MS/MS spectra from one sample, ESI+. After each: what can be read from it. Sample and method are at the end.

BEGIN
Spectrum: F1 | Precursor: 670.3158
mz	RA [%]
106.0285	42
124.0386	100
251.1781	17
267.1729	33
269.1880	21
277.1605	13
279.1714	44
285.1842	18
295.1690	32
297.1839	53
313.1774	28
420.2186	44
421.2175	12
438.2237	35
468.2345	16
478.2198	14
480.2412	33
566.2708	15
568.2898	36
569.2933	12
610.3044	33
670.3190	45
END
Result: C36H48NO11+; most likely C36H47NO11 as [M+H]+. No structure assigned. tR 6.7 min.
Structure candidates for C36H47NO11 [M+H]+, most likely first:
- 0.23 C=C1CC(OC(C)=O)C(OC(=O)c2cccnc2)C(C)(C)C=CC(C)C(=O)C2(OC(C)=O)CC(C)C(OC(=O)C(C)C)C2C1OC(C)=O
- 0.09 Esulatin M, (rel)-, C=C1C(OC(=O)C(C)C)CC(OC(=O)c2cccnc2)C(C)(C)C=CC(C)C(=O)C2(OC(C)=O)CC(C)C(OC(C)=O)C2C1OC(C)=O
- 0.68 other
Peaks:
- 106.0285: C6H4NO+
- 124.0386: C6H6NO2+
- 251.1781: C19H23+
- 267.1729: C19H23O+
- 269.1880: C19H25O+
- 277.1605: C20H21O+
- 279.1714: C20H23O+
- 285.1842: C19H25O2+
- 295.1690: C20H23O2+
- 297.1839: C20H25O2+
- 313.1774: C20H25O3+
- 421.2175: C23H33O7+
- 468.2345: C27H34NO6+
- 478.2198: C28H32NO6+
- 566.2708: C32H40NO8+
- 568.2898: C32H42NO8+
- 610.3044: C34H44NO9+ (loss of C2H4O2)
- 670.3190: C36H48NO11+ (precursor)

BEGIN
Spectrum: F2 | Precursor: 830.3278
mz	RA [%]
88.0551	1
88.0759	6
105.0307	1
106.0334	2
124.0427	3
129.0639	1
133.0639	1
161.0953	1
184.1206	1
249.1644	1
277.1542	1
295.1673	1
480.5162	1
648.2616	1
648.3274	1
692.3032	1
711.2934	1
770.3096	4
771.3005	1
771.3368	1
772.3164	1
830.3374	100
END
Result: Tentatively Jatrophane 3, C=C1C(OC(=O)C(C)C)C(O)C(OC(=O)c2cccnc2)C(C)(C)C=CC(C)C(OC(C)=O)C2(O)CC(C)(OC(C)=O)C(OC(=O)c3ccccc3)C2C1OC(C)=O (C43H53NO14, [M+Na]+). tR 6.6 min.
Structure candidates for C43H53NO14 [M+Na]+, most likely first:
- 0.60 Jatrophane 3, C=C1C(OC(=O)C(C)C)C(O)C(OC(=O)c2cccnc2)C(C)(C)C=CC(C)C(OC(C)=O)C2(O)CC(C)(OC(C)=O)C(OC(=O)c3ccccc3)C2C1OC(C)=O
- 0.40 other
Peaks:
- 88.0759: C4H10NO+
- 105.0307: C5H6NaO+
- 161.0953: C11H13O+
- 249.1644: C19H21+
- 277.1542: C18H22NaO+
- 770.3096: C41H49NNaO12+ (loss of C2H4O2)
- 771.3368: C42H52NaO12+ (loss of CHNO2)
- 830.3374: C43H53NNaO14+ (precursor)

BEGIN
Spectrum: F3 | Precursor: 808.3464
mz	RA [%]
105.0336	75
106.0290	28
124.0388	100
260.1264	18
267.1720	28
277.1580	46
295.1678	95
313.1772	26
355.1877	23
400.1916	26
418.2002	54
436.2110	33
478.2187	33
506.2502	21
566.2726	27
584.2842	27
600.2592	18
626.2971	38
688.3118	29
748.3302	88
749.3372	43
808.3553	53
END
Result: Tentatively Jatrophane 3, C=C1C(OC(=O)C(C)C)C(O)C(OC(=O)c2cccnc2)C(C)(C)C=CC(C)C(OC(C)=O)C2(O)CC(C)(OC(C)=O)C(OC(=O)c3ccccc3)C2C1OC(C)=O or a related isomer (C43H53NO14, [M+H]+). tR 6.6 min.
Structure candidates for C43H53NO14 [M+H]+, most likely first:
- 0.10 Jatrophane 3, C=C1C(OC(=O)C(C)C)C(O)C(OC(=O)c2cccnc2)C(C)(C)C=CC(C)C(OC(C)=O)C2(O)CC(C)(OC(C)=O)C(OC(=O)c3ccccc3)C2C1OC(C)=O
- 0.90 other
Peaks:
- 105.0336: C7H5O+
- 106.0290: C6H4NO+
- 124.0388: C6H6NO2+
- 260.1264: C15H18NO3+
- 267.1720: C19H23O+
- 277.1580: C20H21O+
- 295.1678: C20H23O2+
- 313.1772: C20H25O3+
- 355.1877: C22H27O4+
- 418.2002: C26H28NO4+
- 436.2110: C26H30NO5+
- 478.2187: C28H32NO6+
- 506.2502: C30H36NO6+
- 566.2726: C32H40NO8+
- 626.2971: C34H44NO10+
- 688.3118: C39H46NO10+
- 748.3302: C41H50NO12+ (loss of C2H4O2)
- 808.3553: C43H54NO14+ (precursor)

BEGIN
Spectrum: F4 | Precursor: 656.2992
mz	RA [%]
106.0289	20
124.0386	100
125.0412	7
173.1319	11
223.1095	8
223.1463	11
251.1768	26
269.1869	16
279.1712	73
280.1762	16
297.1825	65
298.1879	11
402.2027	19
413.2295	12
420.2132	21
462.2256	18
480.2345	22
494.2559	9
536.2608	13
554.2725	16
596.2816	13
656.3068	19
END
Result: C35H46NO11+; most likely C35H45NO11 as [M+H]+. No structure assigned. tR 6.8 min.
Peaks:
- 106.0289: C6H4NO+
- 124.0386: C6H6NO2+
- 173.1319: C13H17+
- 223.1095: C16H15O+
- 223.1463: C17H19+
- 251.1768: C19H23+
- 269.1869: C19H25O+
- 279.1712: C20H23O+
- 297.1825: C20H25O2+
- 462.2256: C28H32NO5+
- 480.2345: C28H34NO6+
- 536.2608: C31H38NO7+
- 554.2725: C31H40NO8+
- 596.2816: C33H42NO9+ (loss of C2H4O2)
- 656.3068: C35H46NO11+ (precursor)

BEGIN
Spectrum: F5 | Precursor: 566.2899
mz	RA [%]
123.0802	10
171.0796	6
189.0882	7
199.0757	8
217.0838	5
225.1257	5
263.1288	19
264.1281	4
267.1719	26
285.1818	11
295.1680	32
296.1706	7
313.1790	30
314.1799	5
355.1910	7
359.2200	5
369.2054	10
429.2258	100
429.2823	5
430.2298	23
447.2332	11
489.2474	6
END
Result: C29H44NO10+; most likely C29H40O10 as [M+NH4]+. No structure assigned. This scan alone may not settle the call. tR 6.3 min.
Peaks:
- 123.0802: C8H11O+
- 171.0796: C12H11O+
- 199.0757: C13H11O2+
- 217.0838: C13H13O3+
- 225.1257: C16H17O+
- 263.1288: C15H19O4+
- 267.1719: C19H23O+
- 285.1818: C19H25O2+
- 295.1680: C20H23O2+
- 313.1790: C20H25O3+
- 355.1910: C22H27O4+
- 359.2200: C22H31O4+
- 369.2054: C23H29O4+
- 429.2258: C25H33O6+
- 429.2823: C23H41O7+
- 447.2332: C25H35O7+
- 489.2474: C27H37O8+ (loss of C2H7NO2)

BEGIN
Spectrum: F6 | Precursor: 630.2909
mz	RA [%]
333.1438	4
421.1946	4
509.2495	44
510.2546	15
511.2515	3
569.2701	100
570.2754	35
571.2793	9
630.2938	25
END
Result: Candidate ion formulas, none certain: C33H44NO11+ 0.13. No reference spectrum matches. tR 7.2 min.

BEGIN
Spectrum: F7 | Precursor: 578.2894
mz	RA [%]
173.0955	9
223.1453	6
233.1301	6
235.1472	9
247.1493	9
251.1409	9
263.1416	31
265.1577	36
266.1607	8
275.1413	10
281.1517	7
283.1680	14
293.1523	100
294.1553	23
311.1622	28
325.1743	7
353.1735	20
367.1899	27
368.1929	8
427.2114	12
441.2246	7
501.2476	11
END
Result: C30H44NO10+; most likely C30H40O10 as [M+NH4]+. No structure assigned. Another ion of the same compound would help confirm this. tR 6.6 min.
Peaks:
- 173.0955: C12H13O+
- 223.1453: C17H19+
- 233.1301: C18H17+
- 235.1472: C18H19+
- 247.1493: C19H19+
- 251.1409: C18H19O+
- 263.1416: C19H19O+
- 265.1577: C19H21O+
- 275.1413: C20H19O+
- 281.1517: C19H21O2+
- 283.1680: C19H23O2+
- 293.1523: C20H21O2+
- 311.1622: C20H23O3+
- 353.1735: C22H25O4+
- 367.1899: C23H27O4+
- 427.2114: C25H31O6+
- 441.2246: C26H33O6+
- 501.2476: C28H37O8+ (loss of C2H7NO2)

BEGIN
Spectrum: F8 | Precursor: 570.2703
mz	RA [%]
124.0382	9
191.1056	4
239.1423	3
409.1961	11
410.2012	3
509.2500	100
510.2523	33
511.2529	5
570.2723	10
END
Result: C31H40NO9+; most likely C31H36O9 as [M+NH4]+. No structure assigned. This scan alone may not settle the call. tR 7.2 min.
Peaks:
- 409.1961: C25H29O5+
- 509.2500: C30H37O7+ (loss of CH3NO2)
- 570.2723: C31H40NO9+ (precursor)

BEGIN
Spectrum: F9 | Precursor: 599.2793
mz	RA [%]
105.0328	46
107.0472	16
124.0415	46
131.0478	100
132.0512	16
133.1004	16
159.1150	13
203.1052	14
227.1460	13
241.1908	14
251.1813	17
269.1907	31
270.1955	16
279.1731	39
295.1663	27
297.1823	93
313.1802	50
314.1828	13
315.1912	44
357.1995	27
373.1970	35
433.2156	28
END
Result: Tentative composition C33H43O10+. Another ion of the same compound would help confirm this. tR 7.2 min.
Peaks:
- 105.0328: C7H5O+
- 107.0472: C7H7O+
- 131.0478: C9H7O+
- 133.1004: C10H13+
- 159.1150: C12H15+
- 203.1052: C13H15O2+
- 251.1813: C19H23+
- 269.1907: C19H25O+
- 279.1731: C20H23O+
- 295.1663: C20H23O2+
- 297.1823: C20H25O2+
- 313.1802: C20H25O3+
- 315.1912: C20H27O3+
- 373.1970: C22H29O5+
- 433.2156: C31H29O2+

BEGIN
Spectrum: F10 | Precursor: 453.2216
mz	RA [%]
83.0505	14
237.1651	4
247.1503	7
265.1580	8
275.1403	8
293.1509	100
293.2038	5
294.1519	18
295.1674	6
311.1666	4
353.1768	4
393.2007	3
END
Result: Fragments with one fitting formula: 83.0505 C5H7O+. Candidate ion formulas, none certain: C26H33N2O3S+ 0.08. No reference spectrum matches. tR 6.4 min.

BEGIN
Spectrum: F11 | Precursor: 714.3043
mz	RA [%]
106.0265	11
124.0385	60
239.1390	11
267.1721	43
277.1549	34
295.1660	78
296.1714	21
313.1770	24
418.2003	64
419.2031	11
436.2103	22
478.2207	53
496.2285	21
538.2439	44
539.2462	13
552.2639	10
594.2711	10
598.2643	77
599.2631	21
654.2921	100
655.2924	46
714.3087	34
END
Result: Tentative composition C37H48NO13+. This scan alone may not settle the call. tR 6.8 min.
Peaks:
- 124.0385: C6H6NO2+
- 267.1721: C19H23O+
- 277.1549: C20H21O+
- 295.1660: C20H23O2+
- 313.1770: C20H25O3+
- 418.2003: C26H28NO4+
- 436.2103: C26H30NO5+
- 478.2207: C28H32NO6+
- 496.2285: C28H34NO7+
- 594.2711: C33H40NO9+
- 598.2643: C32H40NO10+
- 654.2921: C35H44NO11+ (loss of C2H4O2)
- 714.3087: C37H48NO13+ (precursor)

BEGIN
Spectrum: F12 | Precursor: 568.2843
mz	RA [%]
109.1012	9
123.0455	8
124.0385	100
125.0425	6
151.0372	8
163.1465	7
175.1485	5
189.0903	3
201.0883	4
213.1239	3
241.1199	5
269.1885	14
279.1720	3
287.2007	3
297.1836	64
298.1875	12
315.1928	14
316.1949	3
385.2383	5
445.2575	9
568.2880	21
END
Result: C32H42NO8+; most likely C32H41NO8 as [M+H]+. No structure assigned. tR 6.9 min.
Peaks:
- 109.1012: C8H13+
- 123.0455: C7H7O2+
- 124.0385: C6H6NO2+
- 151.0372: C8H7O3+
- 163.1465: C12H19+
- 175.1485: C13H19+
- 201.0883: C13H13O2+
- 241.1199: C16H17O2+
- 269.1885: C19H25O+
- 297.1836: C20H25O2+
- 315.1928: C20H27O3+
- 385.2383: C24H33O4+
- 445.2575: C26H37O6+
- 568.2880: C32H42NO8+ (precursor)

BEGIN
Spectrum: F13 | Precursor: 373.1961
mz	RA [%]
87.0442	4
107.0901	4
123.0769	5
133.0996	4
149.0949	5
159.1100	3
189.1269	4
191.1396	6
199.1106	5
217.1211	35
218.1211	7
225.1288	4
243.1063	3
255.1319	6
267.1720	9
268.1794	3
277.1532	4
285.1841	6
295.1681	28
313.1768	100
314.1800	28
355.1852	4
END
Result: Tentative composition C22H29O5+. tR 7.2 min.
Peaks:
- 149.0949: C10H13O+
- 189.1269: C13H17O+
- 199.1106: C14H15O+
- 217.1211: C14H17O2+
- 267.1720: C19H23O+
- 285.1841: C19H25O2+ (loss of C3H4O3)
- 295.1681: C20H23O2+ (loss of C2H6O3)
- 313.1768: C20H25O3+ (loss of C2H4O2)

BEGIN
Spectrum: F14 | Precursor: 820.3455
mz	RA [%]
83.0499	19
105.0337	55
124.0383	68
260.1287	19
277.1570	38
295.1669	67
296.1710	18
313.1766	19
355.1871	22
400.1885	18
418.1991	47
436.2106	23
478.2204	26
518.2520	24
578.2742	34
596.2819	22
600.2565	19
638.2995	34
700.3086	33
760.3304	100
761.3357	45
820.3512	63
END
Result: C44H54NO14+; most likely C44H53NO14 as [M+H]+. No structure assigned. tR 7.2 min.
Peaks:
- 83.0499: C5H7O+
- 105.0337: C7H5O+
- 124.0383: C6H6NO2+
- 260.1287: C15H18NO3+
- 277.1570: C20H21O+
- 295.1669: C20H23O2+
- 313.1766: C20H25O3+
- 355.1871: C22H27O4+
- 400.1885: C26H26NO3+
- 418.1991: C26H28NO4+
- 436.2106: C26H30NO5+
- 478.2204: C28H32NO6+
- 518.2520: C31H36NO6+
- 596.2819: C33H42NO9+
- 600.2565: C35H38NO8+
- 638.2995: C35H44NO10+
- 700.3086: C40H46NO10+
- 760.3304: C42H50NO12+ (loss of C2H4O2)
- 820.3512: C44H54NO14+ (precursor)

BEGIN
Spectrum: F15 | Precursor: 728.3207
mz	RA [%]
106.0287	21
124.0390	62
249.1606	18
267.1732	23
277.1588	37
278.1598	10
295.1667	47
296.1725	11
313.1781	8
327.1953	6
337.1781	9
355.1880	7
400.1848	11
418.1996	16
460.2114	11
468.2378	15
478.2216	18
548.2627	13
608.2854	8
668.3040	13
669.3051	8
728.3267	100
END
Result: Tentative composition C38H50NO13+. tR 7.0 min.
Peaks:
- 106.0287: C6H4NO+
- 124.0390: C6H6NO2+
- 249.1606: C19H21+
- 267.1732: C19H23O+
- 277.1588: C20H21O+
- 295.1667: C20H23O2+
- 313.1781: C20H25O3+
- 327.1953: C21H27O3+
- 337.1781: C22H25O3+
- 355.1880: C22H27O4+
- 400.1848: C15H30NO11+
- 418.1996: C26H28NO4+
- 548.2627: C32H38NO7+
- 608.2854: C34H42NO9+
- 668.3040: C36H46NO11+ (loss of C2H4O2)
- 728.3267: C38H50NO13+ (precursor)

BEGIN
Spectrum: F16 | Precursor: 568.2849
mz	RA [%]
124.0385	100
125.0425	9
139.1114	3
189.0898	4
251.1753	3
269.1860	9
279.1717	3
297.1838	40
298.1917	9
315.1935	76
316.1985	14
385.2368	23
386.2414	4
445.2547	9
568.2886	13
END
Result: C32H42NO8+; most likely C32H41NO8 as [M+H]+. No structure assigned. tR 6.5 min.
Structure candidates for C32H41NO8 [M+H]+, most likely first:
- 0.10 CC(=O)OC1(C)C(OC(=O)C(C)C)C(OC(=O)c2cccnc2)C2(C)C(C)=CCCC2C1(C)CCC1=CC(=O)OC1 (in silico)
- 0.05 CCCC(=O)OC1C(C)CC2(OC(C)=O)C(=O)C(C)=CC3C(CCC4(CO4)C(OC(=O)c4cccnc4)C12)C3(C)C (in silico)
- 0.85 other
Peaks:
- 124.0385: C6H6NO2+
- 297.1838: C20H25O2+
- 315.1935: C20H27O3+
- 385.2368: C24H33O4+
- 445.2547: C26H37O6+
- 568.2886: C32H42NO8+ (precursor)

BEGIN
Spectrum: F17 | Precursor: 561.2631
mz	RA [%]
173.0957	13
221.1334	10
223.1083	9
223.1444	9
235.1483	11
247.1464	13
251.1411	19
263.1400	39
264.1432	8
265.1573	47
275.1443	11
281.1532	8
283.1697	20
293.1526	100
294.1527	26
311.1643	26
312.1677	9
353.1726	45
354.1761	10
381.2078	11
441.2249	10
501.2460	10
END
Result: C30H41O10+; most likely C30H40O10 as [M+H]+. No structure assigned. tR 6.5 min.
Peaks:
- 173.0957: C12H13O+
- 221.1334: C17H17+
- 235.1483: C18H19+
- 247.1464: C19H19+
- 251.1411: C18H19O+
- 263.1400: C19H19O+
- 265.1573: C19H21O+
- 275.1443: C20H19O+
- 281.1532: C19H21O2+
- 283.1697: C19H23O2+
- 293.1526: C20H21O2+
- 311.1643: C20H23O3+
- 353.1726: C22H25O4+
- 381.2078: C24H29O4+
- 441.2249: C26H33O6+
- 501.2460: C28H37O8+ (loss of C2H4O2)

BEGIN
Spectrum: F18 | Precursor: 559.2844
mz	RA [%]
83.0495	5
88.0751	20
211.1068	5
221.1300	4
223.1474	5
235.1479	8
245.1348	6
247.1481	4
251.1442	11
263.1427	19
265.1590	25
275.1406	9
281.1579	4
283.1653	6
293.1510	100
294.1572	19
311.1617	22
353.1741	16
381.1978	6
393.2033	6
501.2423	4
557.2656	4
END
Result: C31H43O9+; most likely C31H42O9 as [M+H]+. No structure assigned. Likely class: Prenol lipids. tR 6.3 min.
Structure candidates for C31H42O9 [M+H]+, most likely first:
- 0.18 CC=C(C)C(=O)OCC1(C)C2C3C=C(COC(C)=O)CC4(O)C(=O)C(C)=CC4C3(O)C(C)CC21OC(=O)C(C)C
- 0.09 CC=C(C)C(=O)OC12CC(C)C3(O)C(C=C(COC(C)=O)CC4(O)C(=O)C(C)=CC43)C1C2(C)COC(=O)C(C)C
- 0.73 other
Peaks:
- 83.0495: C5H7O+
- 223.1474: C17H19+
- 235.1479: C18H19+
- 245.1348: C19H17+
- 251.1442: C18H19O+
- 263.1427: C19H19O+
- 265.1590: C19H21O+
- 275.1406: C20H19O+
- 281.1579: C12H25O7+
- 293.1510: C20H21O2+
- 311.1617: C20H23O3+
- 353.1741: C22H25O4+
- 393.2033: C25H29O4+

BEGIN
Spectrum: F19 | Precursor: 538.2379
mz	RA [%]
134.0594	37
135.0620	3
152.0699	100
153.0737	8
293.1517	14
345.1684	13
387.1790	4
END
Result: C30H36NO8+; most likely C30H35NO8 as [M+H]+. No structure assigned. Likely class: Prenol lipids. tR 6.3 min.
Structure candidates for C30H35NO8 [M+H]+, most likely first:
- 0.05 CNc1ccccc1C(=O)OC1C(C)C2(O)C(C=C(C=O)CC3(O)C(=O)C(C)=CC32)C2C(C)(C)C12OC(C)=O (in silico)
- 0.05 CNc1ccccc1C(=O)OC1C(C)C2(O)C3C=C(C)C(=O)C3CC(CC=O)=CC2C2C(C)(C)C12OC(=O)O
- 0.90 other
Peaks:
- 134.0594: C8H8NO+
- 152.0699: C8H10NO2+
- 293.1517: C20H21O2+
- 345.1684: C20H25O5+

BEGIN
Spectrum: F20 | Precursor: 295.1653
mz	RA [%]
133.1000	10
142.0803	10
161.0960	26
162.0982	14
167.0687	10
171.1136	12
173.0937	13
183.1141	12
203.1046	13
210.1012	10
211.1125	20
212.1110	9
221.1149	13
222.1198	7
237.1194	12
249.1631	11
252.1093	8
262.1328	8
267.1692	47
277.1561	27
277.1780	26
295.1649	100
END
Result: Composition C20H23O2+; not identified further. This scan alone may not settle the call. tR 7.2 min.

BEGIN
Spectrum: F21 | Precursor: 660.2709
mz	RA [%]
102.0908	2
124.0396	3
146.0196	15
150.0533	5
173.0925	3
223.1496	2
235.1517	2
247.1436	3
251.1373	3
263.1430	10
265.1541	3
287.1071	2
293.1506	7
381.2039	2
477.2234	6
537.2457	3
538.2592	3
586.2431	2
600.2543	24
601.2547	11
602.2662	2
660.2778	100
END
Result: C35H43NNaO10+; most likely C35H43NO10 as [M+Na]+. No structure assigned. tR 6.7 min.
Structure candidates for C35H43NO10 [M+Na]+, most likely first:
- 0.10 C=C(C)C1C=CC(OC(=O)c2ccccn2)C23COC(C)(C(=O)C4(OC(C)=O)CC(C)C(OC(=O)CCC)C4C2OC(=O)CC)C13
- 0.09 C=C(C)C1C=CC(OC(=O)c2ccccn2)C23COC(C)(C(=O)C4(OC(C)=O)CC(C)C(OC(=O)CC)C4C2OC(=O)CCC)C13
- 0.81 other
Peaks:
- 102.0908: C5H12NO+
- 124.0396: C6H6NO2+
- 146.0196: C6H5NNaO2+
- 173.0925: C10H14NaO+
- 223.1496: C17H19+
- 235.1517: C11H23O5+
- 251.1373: C16H20NaO+
- 265.1541: C17H22NaO+
- 600.2543: C33H39NNaO8+ (loss of C2H4O2)
- 602.2662: C33H41NNaO8+ (loss of C2H2O2)
- 660.2778: C35H43NNaO10+ (precursor)

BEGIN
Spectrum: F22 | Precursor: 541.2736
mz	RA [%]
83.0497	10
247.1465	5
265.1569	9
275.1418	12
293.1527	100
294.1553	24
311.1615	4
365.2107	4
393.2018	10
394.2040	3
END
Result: Tentative composition C31H41O8+. tR 6.4 min.
Structure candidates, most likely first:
- 0.09 CC=C(C)C(=O)OCC1(C)C2C3C=C(COC(C)=O)CC4(O)C(=O)C(C)=CC4C3(O)C(C)CC21OC(=O)C(C)C as [M+H-H2O]+
- 0.06 CC=C(C)C(=O)OC12CC(C)C3(O)C(C=C(COC(C)=O)CC4(O)C(=O)C(C)=CC43)C1C2(C)COC(=O)C(C)C as [M+H-H2O]+
- 0.04 CC=C(C)C(=O)OCC1(C)C2C3C=C(COC(C)=O)C=C4C(=O)C(C)=CC4C3(O)C(C)CC21OC(=O)C(C)C as [M+H]+ (in silico)
- 0.81 other
Peaks:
- 83.0497: C5H7O+
- 247.1465: C19H19+
- 265.1569: C19H21O+
- 275.1418: C20H19O+
- 293.1527: C20H21O2+
- 365.2107: C24H29O3+
- 393.2018: C25H29O4+

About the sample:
Acquired on: Maxis II q-TOF
Preparation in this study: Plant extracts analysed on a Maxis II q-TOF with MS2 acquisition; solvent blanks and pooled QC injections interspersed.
Run type: pooled QC
Dataset: Various plant parts
Keywords: Euphorbia, LC-MS
MassIVE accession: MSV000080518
